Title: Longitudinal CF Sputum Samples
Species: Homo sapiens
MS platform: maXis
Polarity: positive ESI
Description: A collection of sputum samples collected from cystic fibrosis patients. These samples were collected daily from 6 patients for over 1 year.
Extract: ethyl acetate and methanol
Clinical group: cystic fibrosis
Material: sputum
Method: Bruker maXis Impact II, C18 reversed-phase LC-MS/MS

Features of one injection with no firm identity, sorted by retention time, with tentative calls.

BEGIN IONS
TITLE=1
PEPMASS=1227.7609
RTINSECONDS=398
366.138 999 C14H24NO10+
367.139 148
520.514 133
528.190 111
138.059 105
1184.702 102
368.139 91
521.519 85
862.626 81 C46H88NO13+
1161.584 73
998.855 67
690.254 65
149.137 60
1116.678 60
635.447 58
313.266 56
1135.297 55
1010.086 52
204.094 51
844.625 46
669.407 45
1200.320 45
END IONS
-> C60H111N2O23+; most likely C60H110N2O23 as [M+H]+. No structure assigned. A better scan would help confirm this.
Possible structures for C60H110N2O23 [M+H]+ (probability): Gb4Cer d18:1/16:0, CCCCCCCCCCCCCC=CC(O)C(COC1OC(CO)C(OC2OC(CO)C(OC3OC(CO)C(O)C(OC4OC(CO)C(O)C(O)C4NC(C)=O)C3O)C(O)C2O)C(O)C1O)NC(=O)CCCCCCCCCCCCCCC: 0.07; GA1 d18:1/16:0, CCCCCCCCCCCCCC=CC(O)C(COC1OC(CO)C(OC2OC(CO)C(OC3OC(CO)C(O)C(OC4OC(CO)C(O)C(O)C4O)C3NC(C)=O)C(O)C2O)C(O)C1O)NC(=O)CCCCCCCCCCCCCCC: 0.06; Gb4Cer d18:0/16:1, CCCCCCC=CCCCCCCCC(=O)NC(COC1OC(CO)C(OC2OC(CO)C(OC3OC(CO)C(O)C(OC4OC(CO)C(O)C(O)C4NC(C)=O)C3O)C(O)C2O)C(O)C1O)C(O)CCCCCCCCCCCCCCC: 0.06; GA1 d20:0/14:1, CCCCC=CCCCCCCCC(=O)NC(COC1OC(CO)C(OC2OC(CO)C(OC3OC(CO)C(O)C(OC4OC(CO)C(O)C(O)C4O)C3NC(C)=O)C(O)C2O)C(O)C1O)C(O)CCCCCCCCCCCCCCCCC: 0.03; none of these: 0.78

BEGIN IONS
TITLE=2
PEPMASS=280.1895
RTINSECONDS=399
224.128 999 C12H18NO3+ (loss of C4H8)
195.091 265
280.188 213 C16H26NO3+ precursor
225.129 153
194.081 136 C10H12NO3+ (loss of C6H14)
136.115 103
108.077 77
122.095 64 C8H12N+
150.092 59 C9H12NO+
77.051 47
195.182 47
214.003 45
153.107 43
149.023 41 C8H5O3+
124.085 38
260.166 36
103.056 35
132.056 35
120.089 34
182.119 33
176.985 32
190.080 32
END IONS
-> C16H26NO3+; most likely C16H25NO3 as [M+H]+. No structure assigned. A better scan would help confirm this.

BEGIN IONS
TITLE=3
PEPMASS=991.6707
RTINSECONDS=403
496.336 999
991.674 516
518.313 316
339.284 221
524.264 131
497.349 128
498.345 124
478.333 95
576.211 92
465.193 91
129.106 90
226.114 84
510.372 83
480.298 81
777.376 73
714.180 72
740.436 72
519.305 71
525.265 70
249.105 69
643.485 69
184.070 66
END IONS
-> Composition C48H101N2O14P2+; not identified further. A better scan would help confirm this.

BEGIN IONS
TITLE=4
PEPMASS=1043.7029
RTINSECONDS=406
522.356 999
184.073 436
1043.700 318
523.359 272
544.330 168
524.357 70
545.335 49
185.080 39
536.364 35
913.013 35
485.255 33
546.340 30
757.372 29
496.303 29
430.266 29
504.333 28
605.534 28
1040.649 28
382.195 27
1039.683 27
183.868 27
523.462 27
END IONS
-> Composition C52H105N2O14P2+; not identified further. Much of the strong signal is not assigned to this ion.

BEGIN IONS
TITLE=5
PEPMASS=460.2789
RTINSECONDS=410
417.235 999 C19H39NaO6P+ (loss of C2H5N)
399.228 252 C19H37NaO5P+ (loss of C2H7NO)
418.238 247
176.994 198
192.959 105
120.966 104
190.955 84
161.138 84
380.260 83
433.206 82
337.270 78 C19H38NaO3+
179.010 71
252.919 71
297.231 69
261.112 68
177.997 66
444.332 62
126.024 61
97.065 60 C6H9O+
417.291 60
292.949 58
414.292 55
END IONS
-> A weak lead: LPE O-16:1, C21H44NO6P, [M+Na]+.

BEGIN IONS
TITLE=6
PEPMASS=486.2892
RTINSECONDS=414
313.271 999 C19H37O3+
314.272 252
155.013 188
98.987 79
109.102 58 C8H13+
239.231 52
123.134 40
97.107 33
184.071 26
315.274 26
127.149 26
193.025 26
249.186 26
312.158 26
313.669 26
95.085 25
173.024 24
333.169 24
104.111 23
157.009 23
237.223 23
311.184 23
END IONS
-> A weak lead: LPE O-18:2, C23H46NO6P, [M+Na]+. A better scan would help confirm this.

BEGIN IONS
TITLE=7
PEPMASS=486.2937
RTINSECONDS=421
443.251 999 C21H41NaO6P+ (loss of C2H5N)
176.993 330
444.252 224
120.967 117
313.283 115
363.295 93
314.274 90
443.298 84
387.197 77
459.225 77
269.110 68
382.983 61
277.094 59
183.179 57
229.137 52
441.210 52
308.935 51
400.292 51 C20H44NNaO3P+ (loss of C3H2O3)
209.123 51
163.148 49 C12H19+
426.354 49
311.307 47
END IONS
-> A weak lead: LPE O-18:2, C23H46NO6P, [M+Na]+.

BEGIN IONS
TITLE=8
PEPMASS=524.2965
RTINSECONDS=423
339.288 999 C21H39O3+
184.074 679 C5H15NO4P+
340.291 187
265.248 180
469.278 144
352.289 141
155.007 112
98.986 104
250.154 99 C11H25NO3P+
408.920 96
213.063 88
331.692 87
137.130 86
88.043 83
125.097 83
365.142 83
95.086 79 C7H11+
237.068 79
167.980 78
411.114 77
105.113 76
261.075 76
END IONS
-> Likely the lipid LPS 18:1 (C24H46NO9P, [M+H]+).

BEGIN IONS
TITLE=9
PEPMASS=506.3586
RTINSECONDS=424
184.073 999 C5H15NO4P+
125.002 619
104.109 511
367.282 410
506.357 402 C26H53NO6P+ precursor
240.103 314
181.025 231 C5H10O5P+
368.281 180
135.119 99
339.288 84 C21H39O3+
365.299 83
124.939 72
432.777 72
83.089 67
335.176 63
419.198 63
86.101 62
137.102 62
107.090 58
265.245 58
206.132 57
345.233 57
END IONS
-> A weak lead: LPC O-18:2, C26H52NO6P, [M+H]+.

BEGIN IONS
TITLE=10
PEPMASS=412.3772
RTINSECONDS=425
255.232 999 C16H31O2+
312.289 990 C19H38NO2+
412.376 272 C25H50NO3+ precursor
313.292 231
256.236 196
102.094 172
272.262 94
193.195 66 C14H25+
125.012 48
255.286 47
103.098 42
346.202 40
137.137 39
123.118 38
91.056 37
152.044 37
301.212 36
250.967 36
184.078 35
214.128 35
349.145 34
85.065 33
END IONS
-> Best ion formula, uncertain: C25H50NO3+. A better scan would help confirm this.

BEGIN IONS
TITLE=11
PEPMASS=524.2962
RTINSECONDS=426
339.289 999 C21H39O3+
184.074 427 C12H10NO+
340.291 237
341.295 204
265.249 194
98.987 173
139.116 167
125.005 105
372.969 103
227.131 102
121.106 100
186.080 95
345.188 93
365.133 88 C15H26O8P+
251.125 87 C14H19O4+
411.196 86
207.004 81 C6H8O6P+
280.293 81
96.063 79
429.131 76
416.396 75
354.298 71 C21H40NO3+
END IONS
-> C24H47NO9P+; most likely C24H46NO9P as [M+H]+. No structure assigned. Class: Glycerophospholipids.

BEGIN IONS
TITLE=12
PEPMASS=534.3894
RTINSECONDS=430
184.075 999 C12H10NO+
104.109 628
534.388 480 C28H57NO6P+ precursor
125.004 214
86.102 64
429.002 51
356.250 46
433.133 46
293.140 45
278.115 45
231.002 42
136.935 39
355.173 39
307.108 39
241.023 38
348.994 38
187.079 38
365.141 37
110.084 37
186.082 37
333.211 37
110.108 35
END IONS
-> C28H57NO6P+; most likely C28H56NO6P as [M+H]+. No structure assigned. A better scan would help confirm this.

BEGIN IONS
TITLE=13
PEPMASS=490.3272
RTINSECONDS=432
318.314 999 C22H40N+
336.321 421
319.316 294
155.010 175 C3H8O5P+
490.324 112 C25H49NO6P+ precursor
121.102 104
98.987 92
416.292 89 C22H43NO4P+ (loss of C3H6O2)
353.306 87 C22H41O3+
417.298 83
95.089 80
337.326 68
472.304 66
149.134 62
114.074 56
220.211 56
168.175 51 C11H22N+
320.322 50
165.191 49
166.054 48
123.121 47
322.314 46
END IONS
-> A weak lead: LPE O-20:3, C25H48NO6P, [M+H]+. A better scan would help confirm this.

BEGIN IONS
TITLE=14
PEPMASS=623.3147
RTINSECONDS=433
283.019 999
623.315 768 C27H53NaO12P+ precursor
341.305 527 C21H41O3+
443.250 442
265.007 279 C6H11NaO8P+
342.308 207
461.263 195 C21H43NaO7P+
264.273 178
203.055 177 C8H11O6+
176.993 126 C3H7NaO5P+
444.258 91
540.009 90
343.317 76 C21H43O3+
357.062 67
381.307 65
358.059 61
120.967 61
606.301 60
184.073 55
388.126 51
605.305 46 C27H51NaO11P+ (loss of H2O)
264.051 45
END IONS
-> A weak lead: LPI 18:0, C27H53O12P, [M+Na]+.

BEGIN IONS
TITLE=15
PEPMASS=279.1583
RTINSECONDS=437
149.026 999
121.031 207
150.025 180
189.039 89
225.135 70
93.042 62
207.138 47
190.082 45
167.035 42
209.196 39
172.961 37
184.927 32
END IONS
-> C16H23O4+; most likely C16H22O4 as [M+H]+. No structure assigned. Much of the strong signal is not assigned to this ion.

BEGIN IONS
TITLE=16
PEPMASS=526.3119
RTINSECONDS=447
341.304 999 C21H41O3+
184.074 583 C5H15NO4P+
155.010 263 C3H8O5P+
342.306 247
354.297 174 C21H40NO3+
104.109 114
487.277 74
125.002 66
173.025 66
185.078 64
524.377 64
98.988 54
355.302 54
339.289 53 C21H39O3+
309.293 51
267.268 49 C18H35O+
95.091 46
421.264 41
506.347 37
308.302 37
240.091 35
124.938 34
END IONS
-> A weak lead: LPS 18:0, C24H48NO9P, [M+H]+.

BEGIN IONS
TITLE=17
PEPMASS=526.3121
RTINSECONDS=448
341.304 999 C21H41O3+
184.073 356 C5H15NO4P+
342.306 179
155.011 159 C3H8O5P+
354.297 109 C21H40NO3+
173.022 87
98.987 86
95.088 61
353.309 40
104.109 36
267.269 35
308.298 29
88.044 28
186.016 28
268.270 28
355.305 25
185.082 24
138.140 22
262.265 21
END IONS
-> A weak lead: LPS 18:0, C24H48NO9P, [M+H]+.

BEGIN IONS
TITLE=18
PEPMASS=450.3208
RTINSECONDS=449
173.133 999 C13H17+
185.133 313 C14H17+
174.134 210
175.141 106
327.230 100
255.207 88
166.062 70
175.168 61 C10H23O2+
173.168 59
158.024 58
173.202 53
394.337 51
235.128 51
265.192 50
152.154 49
328.245 49
186.141 47
352.131 47
219.057 47
87.052 46
171.122 46
131.091 44
END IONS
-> Best ion formula, uncertain: C26H44NO5+. A better scan would help confirm this.

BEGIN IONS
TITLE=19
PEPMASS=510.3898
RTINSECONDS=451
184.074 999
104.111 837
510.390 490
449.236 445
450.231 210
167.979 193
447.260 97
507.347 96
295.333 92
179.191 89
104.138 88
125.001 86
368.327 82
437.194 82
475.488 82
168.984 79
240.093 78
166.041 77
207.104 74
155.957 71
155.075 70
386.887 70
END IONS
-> A weak lead: LPC O-18:0, C26H56NO6P, [M+H]+. Much of the strong signal is not assigned to this ion.

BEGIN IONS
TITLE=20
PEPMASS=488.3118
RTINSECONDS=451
445.268 999 C21H43NaO6P+ (loss of C2H5N)
176.993 385
120.967 212 C2H2O4P+
447.291 160
427.260 115 C21H41NaO5P+ (loss of C2H7NO)
446.268 115
149.141 112
145.997 106 C2H6NNaO3P+
240.125 103
107.092 96
201.120 95
224.971 95
199.030 89
414.232 89
195.100 83
140.069 82 C5H11NNaO2+
190.966 82
237.236 81
430.222 78
137.055 77
468.417 77
374.379 76
END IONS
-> Likely the lipid LPE O-18:1 (C23H48NO6P, [M+Na]+). Another ion of the same compound would help confirm this.

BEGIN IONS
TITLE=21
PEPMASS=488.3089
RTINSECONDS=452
445.265 999 C21H43NaO6P+ (loss of C2H5N)
176.992 619 C3H7NaO5P+
446.267 275
228.976 98
120.965 93
479.241 87
215.993 85
294.306 84
447.270 83
427.258 79 C21H41NaO5P+ (loss of C2H7NO)
365.297 67
329.147 58 C14H27NaO5P+
453.404 58
428.270 54
210.974 48
195.003 46 C3H9NaO6P+
219.096 45
413.262 45
146.115 43
369.214 42 C18H35NaO4P+
324.261 42
295.315 41
END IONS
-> A weak lead: LPE O-18:1, C23H48NO6P, [M+Na]+.

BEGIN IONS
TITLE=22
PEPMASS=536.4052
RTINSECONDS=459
184.074 999
104.111 700
536.406 600 C28H59NO6P+ precursor
176.994 151 C5H6O5P+
125.001 137 C2H6O4P+
475.252 132
341.302 122 C21H41O3+
185.077 121
133.070 66
194.998 64
284.295 53 C18H38NO+
306.171 50
342.310 50
517.293 49
534.308 45
83.088 43
445.267 41
460.087 39
151.150 38
171.114 34
105.113 34
476.258 32
END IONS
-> C28H59NO6P+; most likely C28H58NO6P as [M+H]+. No structure assigned.
